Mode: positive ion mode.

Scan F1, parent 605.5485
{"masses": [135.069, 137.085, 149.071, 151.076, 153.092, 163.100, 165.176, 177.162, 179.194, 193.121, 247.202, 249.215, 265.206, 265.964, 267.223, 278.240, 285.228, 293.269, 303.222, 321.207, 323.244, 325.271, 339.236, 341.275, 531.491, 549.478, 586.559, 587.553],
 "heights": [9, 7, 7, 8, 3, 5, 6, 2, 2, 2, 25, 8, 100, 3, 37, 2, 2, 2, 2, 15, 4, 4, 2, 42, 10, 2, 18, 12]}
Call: Best ion formula, uncertain: C39H73O4+. A better scan would help confirm this. Some main peaks are unassigned, so the spectrum may be mixed. It comes off at 24.1 min.

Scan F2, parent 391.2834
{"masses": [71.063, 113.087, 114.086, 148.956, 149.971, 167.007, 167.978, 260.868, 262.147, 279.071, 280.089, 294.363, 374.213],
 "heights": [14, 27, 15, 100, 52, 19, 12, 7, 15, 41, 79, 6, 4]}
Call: Ion formula C24H39O4+; adduct and structure open. A better scan would help confirm this. Some main peaks are unassigned, so the spectrum may be mixed. It comes off at 23.7 min.

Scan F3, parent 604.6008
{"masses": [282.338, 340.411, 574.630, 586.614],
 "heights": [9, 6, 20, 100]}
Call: Best ion formula, uncertain: C40H78NO2+. A better scan would help confirm this. Some main peaks are unassigned, so the spectrum may be mixed. It comes off at 24.3 min.

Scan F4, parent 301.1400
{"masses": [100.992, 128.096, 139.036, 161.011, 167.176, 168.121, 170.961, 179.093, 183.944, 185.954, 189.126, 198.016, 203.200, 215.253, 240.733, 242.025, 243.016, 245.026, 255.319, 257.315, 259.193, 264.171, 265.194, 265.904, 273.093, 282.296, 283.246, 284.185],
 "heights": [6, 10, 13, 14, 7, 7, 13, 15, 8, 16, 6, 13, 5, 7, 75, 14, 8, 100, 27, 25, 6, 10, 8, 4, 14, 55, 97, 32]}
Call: Best ion formula, uncertain: C16H22NaO4+. A better scan would help confirm this. It comes off at 23.5 min.

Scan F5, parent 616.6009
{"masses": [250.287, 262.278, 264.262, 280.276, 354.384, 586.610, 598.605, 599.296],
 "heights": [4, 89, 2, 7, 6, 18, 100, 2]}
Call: Best ion formula, uncertain: C41H78NO2+. A better scan would help confirm this. Some main peaks are unassigned, so the spectrum may be mixed. It comes off at 24.0 min.

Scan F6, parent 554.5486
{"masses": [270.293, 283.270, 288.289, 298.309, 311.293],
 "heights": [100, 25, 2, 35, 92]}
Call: Best ion formula, uncertain: C35H72NO3+. A better scan would help confirm this. (p = 0.76). It comes off at 23.8 min.
Annotated peaks: m/z 298.309 C19H40NO+ | m/z 311.293 C20H39O2+

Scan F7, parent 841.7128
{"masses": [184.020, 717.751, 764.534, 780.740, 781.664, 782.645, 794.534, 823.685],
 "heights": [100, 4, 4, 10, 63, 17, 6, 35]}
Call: Best ion formula, uncertain: C49H98N2O6P+. A better scan would help confirm this. It comes off at 24.2 min.

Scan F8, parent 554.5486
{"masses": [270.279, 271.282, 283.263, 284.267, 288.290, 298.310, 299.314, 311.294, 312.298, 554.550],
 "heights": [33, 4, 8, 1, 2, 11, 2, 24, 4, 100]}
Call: Best ion formula, uncertain: C35H72NO3+. A better scan would help confirm this. (p = 0.80). It comes off at 23.8 min.
Annotated peaks: m/z 270.279 C17H36NO+ | m/z 283.263 C18H35O2+ | m/z 288.290 C17H38NO2+ | m/z 298.310 C19H40NO+ | m/z 311.294 C20H39O2+ | m/z 554.550 C35H72NO3+ precursor

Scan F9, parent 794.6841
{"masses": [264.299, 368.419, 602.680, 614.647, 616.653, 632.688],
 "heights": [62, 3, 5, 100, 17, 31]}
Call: Ion formula C48H92NO7+; adduct and structure open. A better scan would help confirm this. It comes off at 24.2 min.

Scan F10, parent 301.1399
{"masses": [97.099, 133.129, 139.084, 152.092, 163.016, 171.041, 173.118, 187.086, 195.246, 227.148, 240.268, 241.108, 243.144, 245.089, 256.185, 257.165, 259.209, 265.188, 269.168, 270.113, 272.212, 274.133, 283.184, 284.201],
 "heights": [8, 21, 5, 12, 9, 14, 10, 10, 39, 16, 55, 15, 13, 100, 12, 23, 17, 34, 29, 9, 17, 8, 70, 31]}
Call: Best ion formula, uncertain: C16H22NaO4+. A better scan would help confirm this. It comes off at 24.1 min.

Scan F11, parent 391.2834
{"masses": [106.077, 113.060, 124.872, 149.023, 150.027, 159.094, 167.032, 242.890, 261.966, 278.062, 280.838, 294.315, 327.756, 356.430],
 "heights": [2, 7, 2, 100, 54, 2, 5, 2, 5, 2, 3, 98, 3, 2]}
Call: Ion C24H39O4+, likely [M+H]+ of C24H38O4; structure open. Some main peaks are unassigned, so the spectrum may be mixed. It comes off at 23.7 min.

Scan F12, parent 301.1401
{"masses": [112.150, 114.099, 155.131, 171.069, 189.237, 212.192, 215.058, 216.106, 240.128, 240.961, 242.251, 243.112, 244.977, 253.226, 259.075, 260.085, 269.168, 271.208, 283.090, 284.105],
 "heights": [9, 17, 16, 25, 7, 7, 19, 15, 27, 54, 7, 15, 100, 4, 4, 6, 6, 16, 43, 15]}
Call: Best ion formula, uncertain: C16H22NaO4+. A better scan would help confirm this. It comes off at 23.8 min.

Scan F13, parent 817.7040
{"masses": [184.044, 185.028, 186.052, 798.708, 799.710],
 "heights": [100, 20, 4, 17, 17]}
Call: Probably SM 42:1;O2, C47H95N2O6P, as [M+H]+. The selected precursor is its M+2 isotope peak. (p = 0.70). It comes off at 24.0 min.

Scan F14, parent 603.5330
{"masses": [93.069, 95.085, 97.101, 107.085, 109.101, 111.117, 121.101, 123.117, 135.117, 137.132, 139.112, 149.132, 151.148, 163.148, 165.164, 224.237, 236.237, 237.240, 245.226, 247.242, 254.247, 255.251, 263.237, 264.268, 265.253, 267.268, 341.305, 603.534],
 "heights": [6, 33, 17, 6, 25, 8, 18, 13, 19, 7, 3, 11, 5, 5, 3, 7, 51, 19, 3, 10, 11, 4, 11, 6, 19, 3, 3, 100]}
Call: Ion formula C39H71O4+; adduct and structure open. Class: Glycerolipids. (p = 0.94). It comes off at 23.4 min.
Annotated peaks: m/z 93.069 C7H9+ | m/z 95.085 C7H11+ | m/z 97.101 C7H13+ | m/z 107.085 C8H11+ | m/z 109.101 C8H13+ | m/z 111.117 C8H15+ | m/z 121.101 C9H13+ | m/z 123.117 C9H15+ | m/z 135.117 C10H15+ | m/z 137.132 C10H17+ | m/z 139.112 C9H15O+ | m/z 149.132 C11H17+ | m/z 151.148 C11H19+ | m/z 163.148 C12H19+ | m/z 165.164 C12H21+ | m/z 245.226 C18H29+ | m/z 247.242 C18H31+ | m/z 263.237 C18H31O+ | m/z 265.253 C18H33O+ | m/z 267.268 C18H35O+ | m/z 341.305 C21H41O3+ | m/z 603.534 C39H71O4+ precursor

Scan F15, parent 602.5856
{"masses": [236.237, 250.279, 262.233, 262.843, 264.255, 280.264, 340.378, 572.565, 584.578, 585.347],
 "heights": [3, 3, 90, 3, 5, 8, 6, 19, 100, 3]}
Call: Ion formula C40H76NO2+; adduct and structure open. A better scan would help confirm this. Some main peaks are unassigned, so the spectrum may be mixed. It comes off at 23.5 min.

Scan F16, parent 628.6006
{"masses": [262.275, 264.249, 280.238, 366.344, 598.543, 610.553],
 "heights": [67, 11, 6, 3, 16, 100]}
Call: Ion formula C42H78NO2+; adduct and structure open. A better scan would help confirm this. Some main peaks are unassigned, so the spectrum may be mixed. It comes off at 23.4 min.

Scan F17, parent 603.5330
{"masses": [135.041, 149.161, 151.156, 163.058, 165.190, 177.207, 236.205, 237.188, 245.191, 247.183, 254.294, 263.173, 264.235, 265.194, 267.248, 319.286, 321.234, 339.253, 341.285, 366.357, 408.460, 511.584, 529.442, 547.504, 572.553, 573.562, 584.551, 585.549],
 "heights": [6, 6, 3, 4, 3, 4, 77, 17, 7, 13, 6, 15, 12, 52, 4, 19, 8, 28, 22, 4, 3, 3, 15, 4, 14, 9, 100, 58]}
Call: Ion formula C39H71O4+; adduct and structure open. A better scan would help confirm this. Some main peaks are unassigned, so the spectrum may be mixed. It comes off at 23.4 min.

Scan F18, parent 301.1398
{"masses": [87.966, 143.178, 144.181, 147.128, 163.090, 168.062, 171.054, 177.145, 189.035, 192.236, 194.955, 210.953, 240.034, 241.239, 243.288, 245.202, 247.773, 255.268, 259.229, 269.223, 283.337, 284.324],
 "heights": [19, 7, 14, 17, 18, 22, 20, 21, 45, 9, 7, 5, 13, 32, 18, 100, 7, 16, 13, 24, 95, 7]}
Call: Best ion formula, uncertain: C16H22NaO4+. A better scan would help confirm this. It comes off at 23.9 min.

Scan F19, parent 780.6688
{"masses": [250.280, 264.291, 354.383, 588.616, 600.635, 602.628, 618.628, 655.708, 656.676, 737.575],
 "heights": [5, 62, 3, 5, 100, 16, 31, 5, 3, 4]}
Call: Ion formula C47H90NO7+; adduct and structure open. A better scan would help confirm this. It comes off at 23.8 min.

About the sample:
Sample origin: Homo sapiens
Preparation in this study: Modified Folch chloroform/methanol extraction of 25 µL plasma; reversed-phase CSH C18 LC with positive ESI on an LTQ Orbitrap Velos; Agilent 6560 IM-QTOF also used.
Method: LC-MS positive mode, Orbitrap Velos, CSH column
Material: plasma
Extract: modified Folch chloroform/methanol
Project: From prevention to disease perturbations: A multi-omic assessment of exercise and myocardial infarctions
